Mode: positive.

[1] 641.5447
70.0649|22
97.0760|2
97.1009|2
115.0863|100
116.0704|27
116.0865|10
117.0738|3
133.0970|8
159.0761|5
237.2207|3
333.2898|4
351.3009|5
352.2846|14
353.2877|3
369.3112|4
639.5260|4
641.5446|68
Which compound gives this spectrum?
Ion C37H73N2O6+, likely [M+H]+ of C37H72N2O6; structure open. Class: Carboxylic acids and derivatives. tR 21.5 min.
Peak formulas, by exact mass: 641.5446 C37H73N2O6+ (precursor); 352.2846 C21H38NO3+; 351.3009 C21H39N2O2+; 159.0761 C6H11N2O3+; 133.0970 C5H13N2O2+; 116.0704 C5H10NO2+; 115.0863 C5H11N2O+; 70.0649 C4H8N+

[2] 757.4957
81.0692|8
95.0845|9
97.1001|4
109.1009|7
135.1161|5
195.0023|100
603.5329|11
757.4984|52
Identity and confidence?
Ion C39H75NaO10P+, likely [M+Na]+ of C39H75O10P; structure open. tR 21.6 min.
Peak formulas, by exact mass: 757.4984 C39H75NaO10P+ (precursor); 603.5329 C37H72NaO4+; 195.0023 C3H9NaO6P+; 135.1161 C10H15+; 109.1009 C8H13+; 97.1001 C7H13+; 95.0845 C7H11+; 81.0692 C6H9+

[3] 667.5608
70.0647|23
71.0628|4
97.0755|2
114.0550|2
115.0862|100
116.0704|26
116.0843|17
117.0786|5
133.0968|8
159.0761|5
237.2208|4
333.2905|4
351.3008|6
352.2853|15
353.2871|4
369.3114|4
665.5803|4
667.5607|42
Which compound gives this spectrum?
Ion C39H75N2O6+, likely [M+H]+ of C39H74N2O6; structure open. Class: Carboxylic acids and derivatives. tR 21.7 min.
Structure candidates for C39H74N2O6 [M+H]+, most likely first: CCCCCCC=CCCCCCCCC(O)CC(=O)OC(CCCCCCCCCCCCC)CC(=O)NC(CCCN)C(=O)O (in silico): 0.11; other: 0.89
Peak formulas, by exact mass: 667.5607 C39H75N2O6+ (precursor); 352.2853 C21H38NO3+; 351.3008 C21H39N2O2+; 237.2208 C16H29O+; 159.0761 C6H11N2O3+; 133.0968 C5H13N2O2+; 116.0704 C5H10NO2+; 115.0862 C5H11N2O+; 70.0647 C4H8N+

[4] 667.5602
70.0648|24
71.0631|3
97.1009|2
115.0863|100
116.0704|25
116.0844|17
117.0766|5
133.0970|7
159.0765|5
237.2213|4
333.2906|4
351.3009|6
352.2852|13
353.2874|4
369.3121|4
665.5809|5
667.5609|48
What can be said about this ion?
Ion C39H75N2O6+, likely [M+H]+ of C39H74N2O6; structure open. Class: Carboxylic acids and derivatives. tR 21.7 min.
Structure candidates for C39H74N2O6 [M+H]+, most likely first: CCCCCCC=CCCCCCCCC(O)CC(=O)OC(CCCCCCCCCCCCC)CC(=O)NC(CCCN)C(=O)O (in silico): 0.11; other: 0.89
Peak formulas, by exact mass: 667.5609 C39H75N2O6+ (precursor); 352.2852 C21H38NO3+; 351.3009 C21H39N2O2+; 159.0765 C6H11N2O3+; 133.0970 C5H13N2O2+; 116.0704 C5H10NO2+; 115.0863 C5H11N2O+; 70.0648 C4H8N+

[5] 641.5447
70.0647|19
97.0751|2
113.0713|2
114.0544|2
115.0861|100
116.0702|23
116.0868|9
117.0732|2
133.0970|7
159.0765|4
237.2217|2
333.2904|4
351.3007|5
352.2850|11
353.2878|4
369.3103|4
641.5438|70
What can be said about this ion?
Ion C37H73N2O6+, likely [M+H]+ of C37H72N2O6; structure open. Class: Carboxylic acids and derivatives. tR 21.7 min.
Peak formulas, by exact mass: 641.5438 C37H73N2O6+ (precursor); 352.2850 C21H38NO3+; 351.3007 C21H39N2O2+; 333.2904 C21H37N2O+; 133.0970 C5H13N2O2+; 116.0702 C5H10NO2+; 115.0861 C5H11N2O+; 70.0647 C4H8N+

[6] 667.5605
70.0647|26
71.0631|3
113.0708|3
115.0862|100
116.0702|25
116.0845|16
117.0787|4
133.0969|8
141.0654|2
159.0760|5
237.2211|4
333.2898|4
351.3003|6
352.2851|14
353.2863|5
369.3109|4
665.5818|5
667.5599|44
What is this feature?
Ion C39H75N2O6+, likely [M+H]+ of C39H74N2O6; structure open. Class: Carboxylic acids and derivatives. tR 21.7 min.
Structure candidates for C39H74N2O6 [M+H]+, most likely first: CCCCCCC=CCCCCCCCC(O)CC(=O)OC(CCCCCCCCCCCCC)CC(=O)NC(CCCN)C(=O)O (in silico): 0.11; other: 0.89
Peak formulas, by exact mass: 667.5599 C39H75N2O6+ (precursor); 352.2851 C21H38NO3+; 351.3003 C21H39N2O2+; 333.2898 C21H37N2O+; 159.0760 C6H11N2O3+; 133.0969 C5H13N2O2+; 116.0702 C5H10NO2+; 115.0862 C5H11N2O+; 70.0647 C4H8N+

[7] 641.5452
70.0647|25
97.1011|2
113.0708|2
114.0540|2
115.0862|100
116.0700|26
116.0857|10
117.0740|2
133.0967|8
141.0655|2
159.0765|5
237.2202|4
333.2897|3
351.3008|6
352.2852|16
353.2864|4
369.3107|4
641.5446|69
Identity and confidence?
Ion C37H73N2O6+, likely [M+H]+ of C37H72N2O6; structure open. Class: Carboxylic acids and derivatives. tR 21.7 min.
Peak formulas, by exact mass: 641.5446 C37H73N2O6+ (precursor); 369.3107 C21H41N2O3+; 352.2852 C21H38NO3+; 351.3008 C21H39N2O2+; 159.0765 C6H11N2O3+; 133.0967 C5H13N2O2+; 116.0700 C5H10NO2+; 115.0862 C5H11N2O+; 70.0647 C4H8N+

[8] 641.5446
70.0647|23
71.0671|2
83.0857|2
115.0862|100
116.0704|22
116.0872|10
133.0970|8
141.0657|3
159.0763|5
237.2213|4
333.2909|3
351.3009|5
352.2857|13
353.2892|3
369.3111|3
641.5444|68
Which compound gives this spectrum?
Ion C37H73N2O6+, likely [M+H]+ of C37H72N2O6; structure open. Class: Carboxylic acids and derivatives. tR 21.7 min.
Peak formulas, by exact mass: 641.5444 C37H73N2O6+ (precursor); 352.2857 C21H38NO3+; 351.3009 C21H39N2O2+; 237.2213 C16H29O+; 159.0763 C6H11N2O3+; 133.0970 C5H13N2O2+; 116.0704 C5H10NO2+; 115.0862 C5H11N2O+; 70.0647 C4H8N+

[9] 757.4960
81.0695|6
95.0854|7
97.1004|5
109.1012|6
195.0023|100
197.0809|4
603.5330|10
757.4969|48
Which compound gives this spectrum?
Ion C39H75NaO10P+, likely [M+Na]+ of C39H75O10P; structure open. tR 21.8 min.
Peak formulas, by exact mass: 757.4969 C39H75NaO10P+ (precursor); 603.5330 C37H72NaO4+; 197.0809 C10H13O4+; 195.0023 C3H9NaO6P+; 109.1012 C8H13+; 97.1004 C7H13+; 95.0854 C7H11+; 81.0695 C6H9+

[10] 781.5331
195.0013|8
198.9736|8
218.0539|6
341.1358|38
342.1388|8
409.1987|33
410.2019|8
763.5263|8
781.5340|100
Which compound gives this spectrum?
Ion formula probably C42H79NaO9P+. tR 21.8 min.
Peak formulas, by exact mass: 781.5340 C42H79NaO9P+ (precursor); 763.5263 C42H77NaO8P+ loss of H2O; 195.0013 C3H9NaO6P+

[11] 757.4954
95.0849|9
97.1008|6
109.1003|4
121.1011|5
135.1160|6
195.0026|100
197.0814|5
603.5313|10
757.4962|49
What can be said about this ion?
Ion C39H75NaO10P+, likely [M+Na]+ of C39H75O10P; structure open. tR 21.8 min.
Peak formulas, by exact mass: 757.4962 C39H75NaO10P+ (precursor); 603.5313 C37H72NaO4+; 197.0814 C10H13O4+; 195.0026 C3H9NaO6P+; 135.1160 C10H15+; 121.1011 C9H13+; 97.1008 C7H13+; 95.0849 C7H11+

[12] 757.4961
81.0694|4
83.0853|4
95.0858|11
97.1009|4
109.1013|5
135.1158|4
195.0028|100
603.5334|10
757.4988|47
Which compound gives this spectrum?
Ion C39H75NaO10P+, likely [M+Na]+ of C39H75O10P; structure open. Class: Glycerophospholipids. tR 21.9 min.
Peak formulas, by exact mass: 757.4988 C39H75NaO10P+ (precursor); 603.5334 C37H72NaO4+; 195.0028 C3H9NaO6P+; 135.1158 C10H15+; 109.1013 C8H13+; 97.1009 C7H13+; 95.0858 C7H11+; 81.0694 C6H9+

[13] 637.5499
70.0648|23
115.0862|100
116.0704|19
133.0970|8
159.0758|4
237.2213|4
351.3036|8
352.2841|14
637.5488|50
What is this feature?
Ion C38H73N2O5+, likely [M+H]+ of C38H72N2O5; structure open. Class: Carboxylic acids and derivatives. tR 21.9 min.
Structure candidates for C38H72N2O5 [M+H]+, most likely first: CCCCCCCCC=CCCCCCCCC(=O)OC(CCCCCCC)CCCCCCC(=O)NC(CCCN)C(=O)O: 0.12; CCCCCCC=CCCCCCCCC(=O)OC(CCCCCCCC)CCCCCCCC(=O)NC(CCCN)C(=O)O: 0.04; CCCCCCCCC=CCCCCCCCC(=O)OC(CCCCCCCCCCCC)CC(=O)NC(CCCN)C(=O)O (in silico): 0.04; CCCCCCCCC=CCCCCCCCCCC(=O)OC(CCCCCC)CCCCCC(=O)NC(CCCN)C(=O)O: 0.03; other: 0.77
Peak formulas, by exact mass: 637.5488 C38H73N2O5+ (precursor); 352.2841 C21H38NO3+; 237.2213 C16H29O+; 159.0758 C6H11N2O3+; 133.0970 C5H13N2O2+; 116.0704 C5H10NO2+; 115.0862 C5H11N2O+; 70.0648 C4H8N+

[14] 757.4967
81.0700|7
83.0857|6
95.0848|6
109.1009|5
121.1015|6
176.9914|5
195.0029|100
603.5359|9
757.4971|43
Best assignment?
Ion C39H75NaO10P+, likely [M+Na]+ of C39H75O10P; structure open. Class: Glycerophospholipids. tR 21.9 min.
Peak formulas, by exact mass: 757.4971 C39H75NaO10P+ (precursor); 195.0029 C3H9NaO6P+; 176.9914 C3H7NaO5P+; 121.1015 C9H13+; 109.1009 C8H13+; 95.0848 C7H11+; 83.0857 C6H11+; 81.0700 C6H9+

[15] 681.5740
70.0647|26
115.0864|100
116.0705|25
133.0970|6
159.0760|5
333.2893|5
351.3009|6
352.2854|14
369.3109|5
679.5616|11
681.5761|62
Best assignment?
[M+H]+ of C40H76N2O6; a weak lead is CCCCCCCCCCCCCC(CC(=O)NC(CCCN)C(=O)O)OC(=O)CC(O)CCCCCCCC1CC1CCCCCC or something close to it. Class: Carboxylic acids and derivatives. tR 21.9 min.
Structure candidates for C40H76N2O6 [M+H]+, most likely first: CCCCCCCCCCCCCC(CC(=O)NC(CCCN)C(=O)O)OC(=O)C(O)CCCCCCCCC1CC1CCCCCC: 0.30; CCCCCCCCCCCCCC(CC(=O)NC(CCCN)C(=O)O)OC(=O)CC(O)CCCCCCCC1CC1CCCCCC: 0.30; other: 0.40
Peak formulas, by exact mass: 681.5761 C40H77N2O6+ (precursor); 369.3109 C21H41N2O3+; 352.2854 C21H38NO3+; 351.3009 C21H39N2O2+; 333.2893 C21H37N2O+; 159.0760 C6H11N2O3+; 133.0970 C5H13N2O2+; 116.0705 C5H10NO2+; 115.0864 C5H11N2O+; 70.0647 C4H8N+

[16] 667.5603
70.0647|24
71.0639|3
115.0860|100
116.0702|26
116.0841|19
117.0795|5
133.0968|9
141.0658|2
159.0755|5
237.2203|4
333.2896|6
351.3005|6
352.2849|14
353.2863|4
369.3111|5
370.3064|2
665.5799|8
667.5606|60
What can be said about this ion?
Ion C39H75N2O6+, likely [M+H]+ of C39H74N2O6; structure open. Class: Carboxylic acids and derivatives. tR 21.9 min.
Structure candidates for C39H74N2O6 [M+H]+, most likely first: CCCCCCC=CCCCCCCCC(O)CC(=O)OC(CCCCCCCCCCCCC)CC(=O)NC(CCCN)C(=O)O (in silico): 0.11; other: 0.89
Peak formulas, by exact mass: 667.5606 C39H75N2O6+ (precursor); 369.3111 C21H41N2O3+; 352.2849 C21H38NO3+; 351.3005 C21H39N2O2+; 333.2896 C21H37N2O+; 159.0755 C6H11N2O3+; 133.0968 C5H13N2O2+; 116.0702 C5H10NO2+; 115.0860 C5H11N2O+; 70.0647 C4H8N+

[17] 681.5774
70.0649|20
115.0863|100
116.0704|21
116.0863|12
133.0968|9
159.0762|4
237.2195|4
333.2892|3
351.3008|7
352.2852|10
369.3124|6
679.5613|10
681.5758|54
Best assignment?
[M+H]+ of C40H76N2O6; a weak lead is CCCCCCCCCCCCCC(CC(=O)NC(CCCN)C(=O)O)OC(=O)CC(O)CCCCCCCC1CC1CCCCCC or something close to it. Class: Carboxylic acids and derivatives. tR 21.9 min.
Structure candidates for C40H76N2O6 [M+H]+, most likely first: CCCCCCCCCCCCCC(CC(=O)NC(CCCN)C(=O)O)OC(=O)C(O)CCCCCCCCC1CC1CCCCCC: 0.30; CCCCCCCCCCCCCC(CC(=O)NC(CCCN)C(=O)O)OC(=O)CC(O)CCCCCCCC1CC1CCCCCC: 0.30; other: 0.40
Peak formulas, by exact mass: 681.5758 C40H77N2O6+ (precursor); 352.2852 C21H38NO3+; 351.3008 C21H39N2O2+; 159.0762 C6H11N2O3+; 133.0968 C5H13N2O2+; 116.0704 C5H10NO2+; 115.0863 C5H11N2O+; 70.0649 C4H8N+

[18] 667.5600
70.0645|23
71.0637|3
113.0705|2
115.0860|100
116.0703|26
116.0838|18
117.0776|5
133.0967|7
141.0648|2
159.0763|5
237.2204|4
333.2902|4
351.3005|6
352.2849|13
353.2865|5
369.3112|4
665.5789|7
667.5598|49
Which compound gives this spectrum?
Ion C39H75N2O6+, likely [M+H]+ of C39H74N2O6; structure open. Class: Carboxylic acids and derivatives. tR 21.9 min.
Structure candidates for C39H74N2O6 [M+H]+, most likely first: CCCCCCC=CCCCCCCCC(O)CC(=O)OC(CCCCCCCCCCCCC)CC(=O)NC(CCCN)C(=O)O (in silico): 0.11; other: 0.89
Peak formulas, by exact mass: 667.5598 C39H75N2O6+ (precursor); 352.2849 C21H38NO3+; 351.3005 C21H39N2O2+; 159.0763 C6H11N2O3+; 133.0967 C5H13N2O2+; 116.0703 C5H10NO2+; 115.0860 C5H11N2O+; 70.0645 C4H8N+

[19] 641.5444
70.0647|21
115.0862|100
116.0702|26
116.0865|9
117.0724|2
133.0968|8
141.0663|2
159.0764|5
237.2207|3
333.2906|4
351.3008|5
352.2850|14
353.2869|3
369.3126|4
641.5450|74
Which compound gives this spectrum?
Ion C37H73N2O6+, likely [M+H]+ of C37H72N2O6; structure open. tR 21.9 min.
Peak formulas, by exact mass: 641.5450 C37H73N2O6+ (precursor); 369.3126 C21H41N2O3+; 352.2850 C21H38NO3+; 351.3008 C21H39N2O2+; 333.2906 C21H37N2O+; 159.0764 C6H11N2O3+; 133.0968 C5H13N2O2+; 116.0702 C5H10NO2+; 115.0862 C5H11N2O+; 70.0647 C4H8N+

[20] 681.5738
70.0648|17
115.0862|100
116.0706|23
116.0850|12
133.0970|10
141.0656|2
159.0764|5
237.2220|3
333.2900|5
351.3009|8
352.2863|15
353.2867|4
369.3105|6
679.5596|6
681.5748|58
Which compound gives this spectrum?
[M+H]+ of C40H76N2O6; a weak lead is CCCCCCCCCCCCCC(CC(=O)NC(CCCN)C(=O)O)OC(=O)CC(O)CCCCCCCC1CC1CCCCCC or something close to it. Class: Carboxylic acids and derivatives. tR 21.9 min.
Structure candidates for C40H76N2O6 [M+H]+, most likely first: CCCCCCCCCCCCCC(CC(=O)NC(CCCN)C(=O)O)OC(=O)C(O)CCCCCCCCC1CC1CCCCCC: 0.30; CCCCCCCCCCCCCC(CC(=O)NC(CCCN)C(=O)O)OC(=O)CC(O)CCCCCCCC1CC1CCCCCC: 0.30; other: 0.40
Peak formulas, by exact mass: 681.5748 C40H77N2O6+ (precursor); 369.3105 C21H41N2O3+; 351.3009 C21H39N2O2+; 333.2900 C21H37N2O+; 159.0764 C6H11N2O3+; 133.0970 C5H13N2O2+; 116.0706 C5H10NO2+; 115.0862 C5H11N2O+; 70.0648 C4H8N+

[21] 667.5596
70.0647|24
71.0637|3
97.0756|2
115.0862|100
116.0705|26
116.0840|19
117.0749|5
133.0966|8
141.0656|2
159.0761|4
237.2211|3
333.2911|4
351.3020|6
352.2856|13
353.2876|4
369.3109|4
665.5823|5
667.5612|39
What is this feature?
Ion C39H75N2O6+, likely [M+H]+ of C39H74N2O6; structure open. Class: Carboxylic acids and derivatives. tR 22.0 min.
Structure candidates for C39H74N2O6 [M+H]+, most likely first: CCCCCCC=CCCCCCCCC(O)CC(=O)OC(CCCCCCCCCCCCC)CC(=O)NC(CCCN)C(=O)O (in silico): 0.11; other: 0.89
Peak formulas, by exact mass: 667.5612 C39H75N2O6+ (precursor); 352.2856 C21H38NO3+; 159.0761 C6H11N2O3+; 133.0966 C5H13N2O2+; 116.0705 C5H10NO2+; 115.0862 C5H11N2O+; 70.0647 C4H8N+

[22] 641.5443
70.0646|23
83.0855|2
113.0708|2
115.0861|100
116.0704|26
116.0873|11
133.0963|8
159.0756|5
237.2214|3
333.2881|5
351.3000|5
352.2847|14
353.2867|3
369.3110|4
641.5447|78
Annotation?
Ion C37H73N2O6+, likely [M+H]+ of C37H72N2O6; structure open. tR 22.0 min.
Peak formulas, by exact mass: 641.5447 C37H73N2O6+ (precursor); 369.3110 C21H41N2O3+; 352.2847 C21H38NO3+; 351.3000 C21H39N2O2+; 333.2881 C21H37N2O+; 159.0756 C6H11N2O3+; 133.0963 C5H13N2O2+; 116.0704 C5H10NO2+; 115.0861 C5H11N2O+; 70.0646 C4H8N+

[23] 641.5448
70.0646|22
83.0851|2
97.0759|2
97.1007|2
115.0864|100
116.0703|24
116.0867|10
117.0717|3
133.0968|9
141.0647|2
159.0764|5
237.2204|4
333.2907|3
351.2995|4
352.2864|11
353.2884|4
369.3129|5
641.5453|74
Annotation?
Ion C37H73N2O6+, likely [M+H]+ of C37H72N2O6; structure open. Class: Carboxylic acids and derivatives. tR 22.0 min.
Peak formulas, by exact mass: 641.5453 C37H73N2O6+ (precursor); 369.3129 C21H41N2O3+; 351.2995 C21H39N2O2+; 159.0764 C6H11N2O3+; 133.0968 C5H13N2O2+; 116.0703 C5H10NO2+; 115.0864 C5H11N2O+; 70.0646 C4H8N+

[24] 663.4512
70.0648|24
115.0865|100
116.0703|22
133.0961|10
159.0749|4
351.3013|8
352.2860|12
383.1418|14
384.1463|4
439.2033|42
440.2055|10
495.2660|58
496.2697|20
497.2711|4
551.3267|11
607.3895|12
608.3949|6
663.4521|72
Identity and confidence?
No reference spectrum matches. No formula scored well. Mass differences fit C4H8 to 607.3895. Low-mass fragments fit 133.0961 C5H13N2O2+, 116.0703 C5H10NO2+, 115.0865 C5H11N2O+, 70.0648 C4H8N+. tR 22.0 min.

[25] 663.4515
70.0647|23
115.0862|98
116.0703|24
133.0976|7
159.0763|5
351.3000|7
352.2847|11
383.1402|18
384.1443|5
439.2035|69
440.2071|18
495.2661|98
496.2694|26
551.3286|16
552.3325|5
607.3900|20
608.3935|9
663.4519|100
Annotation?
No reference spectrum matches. No formula scored well. Mass differences fit C4H8 to 607.3900. Low-mass fragments fit 116.0703 C5H10NO2+, 115.0862 C5H11N2O+, 70.0647 C4H8N+. tR 22.0 min.

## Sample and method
Species: Burkholderia cenocepacia
Acquired on: impact II
Genotype: wild type
Medium: M9 minimal medium
Method: positive mode, impact II
Extract: ethyl acetate
Strain: J2315
Study: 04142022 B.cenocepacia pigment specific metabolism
